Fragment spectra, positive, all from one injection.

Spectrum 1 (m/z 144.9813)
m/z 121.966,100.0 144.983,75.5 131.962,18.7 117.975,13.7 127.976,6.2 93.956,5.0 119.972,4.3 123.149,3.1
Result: Reads as inorganic or metal-containing ion. tR 740 s.

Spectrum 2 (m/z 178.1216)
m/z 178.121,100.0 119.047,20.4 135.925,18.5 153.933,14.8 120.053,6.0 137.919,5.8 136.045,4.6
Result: Ion formula C11H16NO+; adduct and structure open. A better scan would help confirm this. tR 740 s.

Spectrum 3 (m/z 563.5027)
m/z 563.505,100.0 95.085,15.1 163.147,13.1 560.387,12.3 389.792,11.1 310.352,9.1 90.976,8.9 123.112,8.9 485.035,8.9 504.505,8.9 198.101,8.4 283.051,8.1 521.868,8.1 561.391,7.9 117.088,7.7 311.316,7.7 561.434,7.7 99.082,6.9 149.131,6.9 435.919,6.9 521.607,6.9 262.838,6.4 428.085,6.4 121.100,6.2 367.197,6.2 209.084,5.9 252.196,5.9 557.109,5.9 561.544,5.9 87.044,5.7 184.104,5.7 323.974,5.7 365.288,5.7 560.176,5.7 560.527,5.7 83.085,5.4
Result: Best ion formula, uncertain: C36H67O4+. tR 742 s.

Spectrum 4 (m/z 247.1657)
m/z 124.087,100.0(C6H10N3+) 247.165,27.8(C12H19N6+ precursor) 224.953,5.1 165.116,4.9 121.978,3.9 125.084,3.9 164.896,3.4 182.980,3.4 175.965,3.2 188.098,3.2 181.981,2.7 203.129,2.0
Result: Best ion formula, uncertain: C12H19N6+. A better scan would help confirm this. tR 744 s.

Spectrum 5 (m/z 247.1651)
m/z 124.086,100.0(C6H10N3+) 247.163,30.6 148.085,16.1(C8H10N3+ (loss of C4H9N3)) 235.894,9.1 125.055,5.0 160.966,5.0 202.066,4.8 80.948,4.6 230.128,4.6 125.091,4.1 230.895,3.5
Result: Best ion formula, uncertain: C12H19N6+. tR 748 s.

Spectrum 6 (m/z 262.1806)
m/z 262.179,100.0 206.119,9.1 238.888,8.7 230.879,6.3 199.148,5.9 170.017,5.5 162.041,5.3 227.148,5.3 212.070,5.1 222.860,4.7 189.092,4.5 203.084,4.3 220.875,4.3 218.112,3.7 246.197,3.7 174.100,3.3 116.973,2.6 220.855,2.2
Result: Best ion formula, uncertain: C16H24NO2+. A better scan would help confirm this. tR 750 s.

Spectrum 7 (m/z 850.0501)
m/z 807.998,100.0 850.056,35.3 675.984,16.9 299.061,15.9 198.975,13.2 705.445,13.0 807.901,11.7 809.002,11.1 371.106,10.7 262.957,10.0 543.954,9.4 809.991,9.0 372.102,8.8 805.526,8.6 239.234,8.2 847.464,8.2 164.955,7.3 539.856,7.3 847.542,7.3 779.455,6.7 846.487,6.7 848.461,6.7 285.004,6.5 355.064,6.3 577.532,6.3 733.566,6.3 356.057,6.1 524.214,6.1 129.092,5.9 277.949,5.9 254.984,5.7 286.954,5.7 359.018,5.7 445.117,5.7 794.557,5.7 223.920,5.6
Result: Precursor loses C3H6 to 807.998. tR 750 s.

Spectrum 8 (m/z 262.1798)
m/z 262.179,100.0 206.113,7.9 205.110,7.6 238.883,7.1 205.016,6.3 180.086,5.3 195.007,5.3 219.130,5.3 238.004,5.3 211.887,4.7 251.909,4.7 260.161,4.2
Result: Best ion formula, uncertain: C16H24NO2+. tR 751 s.

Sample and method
Instrument: maXis
Study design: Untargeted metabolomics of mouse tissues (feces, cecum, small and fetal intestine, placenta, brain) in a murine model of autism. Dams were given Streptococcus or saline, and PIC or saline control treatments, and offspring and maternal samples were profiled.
Run type: blank
Project: CalTech murine model autism study
Repository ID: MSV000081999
